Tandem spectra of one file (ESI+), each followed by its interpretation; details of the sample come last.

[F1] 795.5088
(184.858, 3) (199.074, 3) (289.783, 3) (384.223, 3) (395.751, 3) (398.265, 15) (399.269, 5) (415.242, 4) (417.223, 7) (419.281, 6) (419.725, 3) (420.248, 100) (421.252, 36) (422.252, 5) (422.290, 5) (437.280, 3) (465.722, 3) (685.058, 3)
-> [M+Na]+ of C38H76O15; a weak lead is CCCCCCCCCCCC(=O)OCCOCCOCCOCCOCCOCCOCCOCCOCCOCCOCCOCCOCCO or something close to it. Likely class: Fatty Acyls. Another ion of the same compound would help confirm this. RT 350 s.

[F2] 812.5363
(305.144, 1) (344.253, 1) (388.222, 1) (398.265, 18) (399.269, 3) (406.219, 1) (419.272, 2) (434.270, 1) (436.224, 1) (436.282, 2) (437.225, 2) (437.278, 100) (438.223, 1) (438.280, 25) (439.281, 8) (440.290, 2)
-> Best ion formula, uncertain: C38H79NNaO15+. Another ion of the same compound would help confirm this. RT 352 s.

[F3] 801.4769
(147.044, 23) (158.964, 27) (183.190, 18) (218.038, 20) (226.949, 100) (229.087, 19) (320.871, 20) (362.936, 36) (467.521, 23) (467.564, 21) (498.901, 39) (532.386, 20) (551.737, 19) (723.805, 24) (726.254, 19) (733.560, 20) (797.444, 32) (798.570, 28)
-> Best ion formula, uncertain: C43H70NaO12+. A better scan would help confirm this. RT 622 s.

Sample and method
Source: Cyanobacteria
Mass spectrometer: maXis
Preparation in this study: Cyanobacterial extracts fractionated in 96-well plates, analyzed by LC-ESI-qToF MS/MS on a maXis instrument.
This injection: method: LC-ESI-qToF MS/MS, maXis
Dataset: Cyanobacteria
Repository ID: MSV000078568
